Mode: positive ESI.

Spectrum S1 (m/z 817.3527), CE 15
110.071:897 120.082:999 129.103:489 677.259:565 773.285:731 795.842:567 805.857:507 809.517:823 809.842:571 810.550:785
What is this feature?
Small ions: 120.082 C8H10N+, 110.071 C5H8N3+. Commonly read as 120.082 (phenylalanine immonium), 110.071 (histidine immonium), though other structures fit. The spectrum may be mixed. Retention 961 s.

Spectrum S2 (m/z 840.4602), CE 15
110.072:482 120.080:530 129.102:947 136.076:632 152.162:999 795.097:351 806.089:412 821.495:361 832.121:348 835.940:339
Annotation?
Small ions: 129.102 C6H13N2O+, 120.080 C8H10N+. Commonly read as 120.080 (phenylalanine immonium), though other structures fit. The spectrum may be mixed. Retention 962 s.

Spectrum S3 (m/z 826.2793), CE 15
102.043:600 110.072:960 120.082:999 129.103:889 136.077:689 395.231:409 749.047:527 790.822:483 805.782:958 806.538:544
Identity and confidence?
Small ions: 129.103 C6H13N2O+, 120.082 C8H10N+. Commonly read as 120.082 (phenylalanine immonium), though other structures fit. The spectrum may be mixed. Retention 963 s.

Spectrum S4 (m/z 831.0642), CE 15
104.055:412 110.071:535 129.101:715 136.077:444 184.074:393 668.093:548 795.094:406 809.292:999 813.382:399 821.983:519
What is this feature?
Precursor loses HCl to 795.094. Small ions: 110.071 C5H8N3+. Commonly read as 110.071 (histidine immonium), though other structures fit. The spectrum may be mixed. Retention 967 s.

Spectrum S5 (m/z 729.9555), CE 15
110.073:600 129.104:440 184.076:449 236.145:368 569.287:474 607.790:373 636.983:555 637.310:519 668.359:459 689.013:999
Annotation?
Not annotated. The spectrum may be mixed. Retention 971 s.

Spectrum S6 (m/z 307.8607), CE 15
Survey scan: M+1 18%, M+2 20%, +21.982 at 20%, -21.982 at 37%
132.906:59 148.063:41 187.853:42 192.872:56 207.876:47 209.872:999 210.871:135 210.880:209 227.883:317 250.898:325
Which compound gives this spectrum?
Reads as inorganic or metal-containing ion. (p = 0.80). Retention 990 s.

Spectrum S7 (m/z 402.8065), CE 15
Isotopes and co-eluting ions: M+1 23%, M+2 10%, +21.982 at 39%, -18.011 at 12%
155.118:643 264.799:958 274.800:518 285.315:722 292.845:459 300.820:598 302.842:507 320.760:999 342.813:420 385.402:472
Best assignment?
Small ions: 155.118 C8H15N2O+. Retention 1026 s.

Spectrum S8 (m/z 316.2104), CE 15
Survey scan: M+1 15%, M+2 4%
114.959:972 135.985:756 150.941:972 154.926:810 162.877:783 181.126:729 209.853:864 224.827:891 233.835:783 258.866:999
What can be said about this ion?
Ion formula probably C16H30NO5+. Much of the strong signal is not assigned to this ion. Retention 1043 s.

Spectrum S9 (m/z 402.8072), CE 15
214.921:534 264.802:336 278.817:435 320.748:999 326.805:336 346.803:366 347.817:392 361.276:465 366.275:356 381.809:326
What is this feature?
No confident match or formula. The spectrum may be mixed. Retention 1194 s.

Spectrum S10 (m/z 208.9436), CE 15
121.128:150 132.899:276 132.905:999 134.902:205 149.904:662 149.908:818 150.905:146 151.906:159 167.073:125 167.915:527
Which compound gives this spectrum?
Reads as inorganic or metal-containing ion. A better scan would help confirm this. (p = 0.78) The spectrum may be mixed. Retention 1252 s.

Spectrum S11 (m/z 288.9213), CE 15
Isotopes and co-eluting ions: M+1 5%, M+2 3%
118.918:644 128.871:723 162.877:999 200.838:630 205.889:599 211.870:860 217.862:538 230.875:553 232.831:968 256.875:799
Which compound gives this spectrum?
No annotation. Retention 1257 s.

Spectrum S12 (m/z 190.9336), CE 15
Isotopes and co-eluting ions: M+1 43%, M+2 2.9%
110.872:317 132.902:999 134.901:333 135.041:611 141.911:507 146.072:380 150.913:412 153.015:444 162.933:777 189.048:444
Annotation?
Reads as inorganic or metal-containing ion. A better scan would help confirm this. (p = 0.78). Retention 1279 s.

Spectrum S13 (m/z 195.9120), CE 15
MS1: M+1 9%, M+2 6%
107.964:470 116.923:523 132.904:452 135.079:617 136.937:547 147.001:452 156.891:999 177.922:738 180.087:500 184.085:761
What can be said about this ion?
Ion formula probably C6HCl2KN+. A better scan would help confirm this. Much of the strong signal is not assigned to this ion. Retention 1280 s.

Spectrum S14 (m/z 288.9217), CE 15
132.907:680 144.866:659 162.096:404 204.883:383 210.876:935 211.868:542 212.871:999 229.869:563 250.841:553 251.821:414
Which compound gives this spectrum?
Precursor loses C6H6 to 210.876. Retention 1313 s.

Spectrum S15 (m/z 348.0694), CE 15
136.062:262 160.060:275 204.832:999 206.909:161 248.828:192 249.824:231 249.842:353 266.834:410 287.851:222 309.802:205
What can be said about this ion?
Ion formula probably C10H15N5O7P+. This spectrum alone may not be enough to confirm it. Much of the strong signal is not assigned to this ion. The spectrum may be mixed. Retention 1398 s.

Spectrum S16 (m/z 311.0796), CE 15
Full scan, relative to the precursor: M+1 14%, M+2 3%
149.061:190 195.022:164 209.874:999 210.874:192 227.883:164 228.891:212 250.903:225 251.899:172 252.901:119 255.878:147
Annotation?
Ion formula probably C12H15N4O4S+. Much of the strong signal is not assigned to this ion. Retention 1404 s.

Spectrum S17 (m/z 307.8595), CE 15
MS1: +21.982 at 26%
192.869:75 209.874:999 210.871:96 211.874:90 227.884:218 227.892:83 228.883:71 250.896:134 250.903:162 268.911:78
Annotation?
Reads as inorganic or metal-containing ion. A better scan would help confirm this. (p = 0.78). Retention 1469 s.

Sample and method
Acquired on: Waters SYNAPT G2-S
